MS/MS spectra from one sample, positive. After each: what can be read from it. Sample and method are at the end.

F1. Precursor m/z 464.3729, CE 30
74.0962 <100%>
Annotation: Ion formula probably C28H50NO4+. (p = 0.78). Retention 22.9 min.
Peak assignments: 74.0962 C4H12N+

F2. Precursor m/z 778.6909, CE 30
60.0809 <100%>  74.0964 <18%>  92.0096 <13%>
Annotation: Ion formula probably C48H92NO6+. (p = 0.60). Retention 22.9 min.

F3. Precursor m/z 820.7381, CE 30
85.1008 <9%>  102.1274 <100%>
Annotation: Ion formula probably C51H98NO6+. (p = 0.53). Retention 22.9 min.
Peak assignments: 85.1008 C6H13+

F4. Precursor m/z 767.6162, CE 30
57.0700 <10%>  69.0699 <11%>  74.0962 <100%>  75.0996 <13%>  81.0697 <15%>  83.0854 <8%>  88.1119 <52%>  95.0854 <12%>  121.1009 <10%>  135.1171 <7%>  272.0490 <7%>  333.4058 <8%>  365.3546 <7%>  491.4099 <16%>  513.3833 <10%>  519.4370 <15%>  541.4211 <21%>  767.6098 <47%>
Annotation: Ion formula probably C47H84NaO6+. Some main peaks are unassigned, so the spectrum may be mixed. Retention 22.9 min.

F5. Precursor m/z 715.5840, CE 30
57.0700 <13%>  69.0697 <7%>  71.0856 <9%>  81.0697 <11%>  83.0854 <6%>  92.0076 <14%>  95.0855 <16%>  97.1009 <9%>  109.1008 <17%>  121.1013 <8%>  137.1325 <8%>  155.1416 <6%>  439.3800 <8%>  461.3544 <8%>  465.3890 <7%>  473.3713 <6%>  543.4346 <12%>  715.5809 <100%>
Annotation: C43H80NaO6+; most likely C43H80O6 as [M+Na]+. No structure assigned. Class: Glycerolipids. (p = 0.94). Retention 22.9 min.
Peak assignments: 57.0700 C4H9+ | 69.0697 C5H9+ | 71.0856 C5H11+ | 81.0697 C6H9+ | 83.0854 C6H11+ | 95.0855 C7H11+ | 97.1009 C7H13+ | 109.1008 C8H13+ | 121.1013 C9H13+ | 137.1325 C10H17+ | 465.3890 C27H54NaO4+ | 715.5809 precursor

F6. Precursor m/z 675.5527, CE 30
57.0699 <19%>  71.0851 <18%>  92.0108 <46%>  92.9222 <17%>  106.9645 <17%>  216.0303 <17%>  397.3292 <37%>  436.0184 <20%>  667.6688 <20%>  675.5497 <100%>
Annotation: Ion formula probably C40H76NaO6+. This scan alone may not settle the call. (p = 0.73). Retention 22.9 min.
Peak assignments: 57.0699 C4H9+ | 71.0851 C5H11+ | 675.5497 precursor

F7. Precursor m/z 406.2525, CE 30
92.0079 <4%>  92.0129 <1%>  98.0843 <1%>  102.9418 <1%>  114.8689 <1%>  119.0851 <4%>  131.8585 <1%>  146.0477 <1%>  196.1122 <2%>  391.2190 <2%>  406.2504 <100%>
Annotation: The ion is C30H32N+. This scan alone may not settle the call. Retention 22.9 min.

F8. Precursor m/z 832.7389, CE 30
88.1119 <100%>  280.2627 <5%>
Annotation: Ion formula probably C52H98NO6+. This scan alone may not settle the call. (p = 0.84). Retention 22.9 min.
Peak assignments: 88.1119 C5H14N+ | 280.2627 C18H34NO+

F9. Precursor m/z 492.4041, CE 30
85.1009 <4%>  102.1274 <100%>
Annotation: Ion formula probably C30H54NO4+. (p = 0.81). Retention 22.9 min.
Peak assignments: 85.1009 C6H13+

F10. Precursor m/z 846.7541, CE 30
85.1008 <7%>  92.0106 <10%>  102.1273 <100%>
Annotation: Ion formula probably C53H100NO6+. (p = 0.78). Retention 22.9 min.
Peak assignments: 85.1008 C6H13+

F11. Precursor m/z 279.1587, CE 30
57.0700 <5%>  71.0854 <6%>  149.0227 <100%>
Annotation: Tentatively MEHP, CCCCC(CC)COC(=O)c1ccccc1C(=O)O (C16H22O4, [M+H]+). Class: Benzene and substituted derivatives. (p = 0.67). Retention 22.9 min.
Ranked candidates for C16H22O4 [M+H]+: MEHP, CCCCC(CC)COC(=O)c1ccccc1C(=O)O, p=67% | Octyl hydrogen phthalate, CCCCCCCCOC(=O)c1ccccc1C(=O)O, p=4% | other, p=29%
Peak assignments: 57.0700 C4H9+ | 71.0854 C5H11+ | 149.0227 C8H5O3+

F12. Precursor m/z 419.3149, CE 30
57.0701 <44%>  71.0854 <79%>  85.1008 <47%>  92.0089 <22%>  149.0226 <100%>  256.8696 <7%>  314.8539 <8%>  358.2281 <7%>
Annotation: C26H43O4+; most likely C26H42O4 as [M+H]+. No structure assigned. Class: Benzene and substituted derivatives. (p = 0.97). Retention 22.9 min.
Ranked candidates for C26H42O4 [M+H]+: Diisononyl phthalate, CC(C)CCCCCCOC(=O)c1ccccc1C(=O)OCCCCCCC(C)C, p=30% | Bis(3,5,5-trimethylhexyl) phthalate, CC(CCOC(=O)c1ccccc1C(=O)OCCC(C)CC(C)(C)C)CC(C)(C)C, p=5% | bis(2,4-dimethylheptyl) benzene-1,2-dicarboxylate, CCCC(C)CC(C)COC(=O)c1ccccc1C(=O)OCC(C)CC(C)CCC, p=3% | other, p=62%
Peak assignments: 57.0701 C4H9+ | 71.0854 C5H11+ | 85.1008 C6H13+ | 149.0226 C8H5O3+

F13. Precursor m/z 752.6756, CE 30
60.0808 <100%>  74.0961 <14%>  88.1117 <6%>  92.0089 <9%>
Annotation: Ion formula probably C46H90NO6+. (p = 0.67). Retention 23.0 min.
Peak assignments: 60.0808 C3H10N+ | 74.0961 C4H12N+ | 88.1117 C5H14N+

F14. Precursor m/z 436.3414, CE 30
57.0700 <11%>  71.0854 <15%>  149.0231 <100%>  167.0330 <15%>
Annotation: C26H46NO4+; most likely C26H42O4 as [M+NH4]+. No structure assigned. Class: Benzene and substituted derivatives. (p = 0.93). Retention 23.0 min.
Ranked candidates for C26H42O4 [M+NH4]+: Dinonyl phthalate, CCCCCCCCCOC(=O)c1ccccc1C(=O)OCCCCCCCCC, p=11% | Octyl decyl phthalate, CCCCCCCCCCOC(=O)c1ccccc1C(=O)OCCCCCCCC, p=5% | 1-O-heptyl 2-O-undecyl benzene-1,2-dicarboxylate, CCCCCCCCCCCOC(=O)c1ccccc1C(=O)OCCCCCCC, p=4% | bis(2-ethylheptyl) benzene-1,2-dicarboxylate, CCCCCC(CC)COC(=O)c1ccccc1C(=O)OCC(CC)CCCCC, p=3% | other, p=77%
Peak assignments: 57.0700 C4H9+ | 71.0854 C5H11+ | 149.0231 C8H5O3+ | 167.0330 C8H7O4+

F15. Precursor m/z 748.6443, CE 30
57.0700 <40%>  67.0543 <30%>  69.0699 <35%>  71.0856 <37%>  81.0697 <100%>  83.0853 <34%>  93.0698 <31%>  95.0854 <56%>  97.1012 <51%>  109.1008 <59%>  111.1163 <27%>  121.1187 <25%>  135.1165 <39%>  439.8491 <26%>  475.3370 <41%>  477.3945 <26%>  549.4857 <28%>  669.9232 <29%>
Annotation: Ion formula probably C46H86NO6+. Retention 23.0 min.
Peak assignments: 57.0700 C4H9+ | 67.0543 C5H7+ | 69.0699 C5H9+ | 71.0856 C5H11+ | 81.0697 C6H9+ | 83.0853 C6H11+ | 93.0698 C7H9+ | 95.0854 C7H11+ | 97.1012 C7H13+ | 109.1008 C8H13+ | 111.1163 C8H15+ | 135.1165 C10H15+ | 549.4857 C35H65O4+

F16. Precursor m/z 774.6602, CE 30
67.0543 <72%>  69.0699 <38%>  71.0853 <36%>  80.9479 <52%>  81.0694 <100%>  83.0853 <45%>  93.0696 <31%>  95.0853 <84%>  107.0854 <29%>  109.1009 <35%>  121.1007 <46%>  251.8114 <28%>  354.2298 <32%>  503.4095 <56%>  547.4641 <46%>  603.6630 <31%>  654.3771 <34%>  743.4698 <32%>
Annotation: Ion formula probably C48H88NO6+. Retention 23.0 min.
Peak assignments: 67.0543 C5H7+ | 69.0699 C5H9+ | 71.0853 C5H11+ | 81.0694 C6H9+ | 83.0853 C6H11+ | 93.0696 C7H9+ | 95.0853 C7H11+ | 107.0854 C8H11+ | 109.1009 C8H13+ | 121.1007 C9H13+ | 503.4095 C32H55O4+

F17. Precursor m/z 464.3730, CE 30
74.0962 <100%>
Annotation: Ion formula probably C28H50NO4+. (p = 0.78). Retention 23.0 min.
Peak assignments: 74.0962 C4H12N+

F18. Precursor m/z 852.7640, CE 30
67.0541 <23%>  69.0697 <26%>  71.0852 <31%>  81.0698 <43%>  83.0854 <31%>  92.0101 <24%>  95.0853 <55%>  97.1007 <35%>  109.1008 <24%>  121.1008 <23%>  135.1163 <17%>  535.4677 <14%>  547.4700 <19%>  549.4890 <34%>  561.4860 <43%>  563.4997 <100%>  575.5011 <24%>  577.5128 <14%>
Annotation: Ion formula probably C52H102NO7+. Class: Glycerolipids. (p = 0.81). Retention 23.0 min.
Peak assignments: 67.0541 C5H7+ | 69.0697 C5H9+ | 71.0852 C5H11+ | 81.0698 C6H9+ | 83.0854 C6H11+ | 95.0853 C7H11+ | 97.1007 C7H13+ | 109.1008 C8H13+ | 121.1008 C9H13+ | 135.1163 C10H15+

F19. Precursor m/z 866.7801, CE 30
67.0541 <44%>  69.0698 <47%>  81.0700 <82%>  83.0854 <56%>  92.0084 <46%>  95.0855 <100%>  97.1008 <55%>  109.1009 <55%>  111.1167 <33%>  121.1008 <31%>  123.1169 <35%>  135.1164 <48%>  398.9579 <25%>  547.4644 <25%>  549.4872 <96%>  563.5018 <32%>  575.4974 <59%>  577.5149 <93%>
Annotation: Ion formula probably C53H104NO7+. Retention 23.0 min.
Peak assignments: 67.0541 C5H7+ | 69.0698 C5H9+ | 81.0700 C6H9+ | 83.0854 C6H11+ | 95.0855 C7H11+ | 97.1008 C7H13+ | 109.1009 C8H13+ | 111.1167 C8H15+ | 121.1008 C9H13+ | 123.1169 C9H15+ | 135.1164 C10H15+ | 549.4872 C35H65O4+ | 563.5018 C36H67O4+

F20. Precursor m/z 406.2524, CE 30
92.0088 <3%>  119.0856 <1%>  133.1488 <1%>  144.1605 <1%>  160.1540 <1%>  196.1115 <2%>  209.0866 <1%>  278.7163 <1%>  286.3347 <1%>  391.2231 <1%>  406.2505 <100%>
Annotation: The ion is C30H32N+. This scan alone may not settle the call. Retention 23.0 min.

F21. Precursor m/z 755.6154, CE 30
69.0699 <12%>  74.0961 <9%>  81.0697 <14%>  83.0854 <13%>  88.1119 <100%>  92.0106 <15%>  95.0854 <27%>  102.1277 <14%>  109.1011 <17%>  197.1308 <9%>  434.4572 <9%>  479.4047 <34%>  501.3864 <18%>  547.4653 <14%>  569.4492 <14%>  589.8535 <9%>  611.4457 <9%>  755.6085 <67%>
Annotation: By mass alone: 109.1011 C8H13+, 102.1277 C6H16N+, 95.0854 C7H11+, 88.1119 C5H14N+, 83.0854 C6H11+, 81.0697 C6H9+, 74.0961 C4H12N+, 69.0699 C5H9+. Retention 23.0 min.

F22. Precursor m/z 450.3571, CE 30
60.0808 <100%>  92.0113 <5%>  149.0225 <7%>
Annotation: The ion is C27H48NO4+. This scan alone may not settle the call. (p = 0.95). Retention 23.0 min.
Peak assignments: 60.0808 C3H10N+ | 149.0225 C8H5O3+

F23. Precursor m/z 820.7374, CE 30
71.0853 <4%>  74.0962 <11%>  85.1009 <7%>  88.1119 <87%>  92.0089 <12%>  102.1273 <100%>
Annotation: Ion formula probably C51H98NO6+. Class: Glycerolipids. (p = 0.86). Retention 23.0 min.
Peak assignments: 71.0853 C5H11+ | 85.1009 C6H13+

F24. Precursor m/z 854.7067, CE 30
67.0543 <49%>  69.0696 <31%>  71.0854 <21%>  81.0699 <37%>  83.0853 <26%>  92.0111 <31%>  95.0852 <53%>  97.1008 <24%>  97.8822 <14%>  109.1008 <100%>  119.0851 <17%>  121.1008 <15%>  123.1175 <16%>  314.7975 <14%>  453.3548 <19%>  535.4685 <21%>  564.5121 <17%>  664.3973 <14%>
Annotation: By mass alone: 121.1008 C9H13+, 119.0851 C9H11+, 109.1008 C8H13+, 97.1008 C7H13+, 95.0852 C7H11+, 83.0853 C6H11+, 81.0699 C6H9+, 71.0854 C5H11+, 69.0696 C5H9+, 67.0543 C5H7+. Retention 23.1 min.

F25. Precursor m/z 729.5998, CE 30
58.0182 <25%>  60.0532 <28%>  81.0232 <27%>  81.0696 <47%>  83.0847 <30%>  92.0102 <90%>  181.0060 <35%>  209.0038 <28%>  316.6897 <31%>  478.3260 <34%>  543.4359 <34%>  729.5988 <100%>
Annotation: Ion formula probably C44H82NaO6+. Retention 23.1 min.
Peak assignments: 81.0696 C6H9+ | 83.0847 C6H11+ | 543.4359 C33H60NaO4+ | 729.5988 precursor

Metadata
Source: Mus musculus
Instrument: Thermo Q Exactive Orbitrap
Genotype: wild type
Material: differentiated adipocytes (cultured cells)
Dose: 100 uM
Time: 96 h
Strain: 3T3-L1
Treatment: branched-chain fatty acid mix (iso-FA 16:0, iso-FA 17:0, anteiso-FA 17:0)
Project: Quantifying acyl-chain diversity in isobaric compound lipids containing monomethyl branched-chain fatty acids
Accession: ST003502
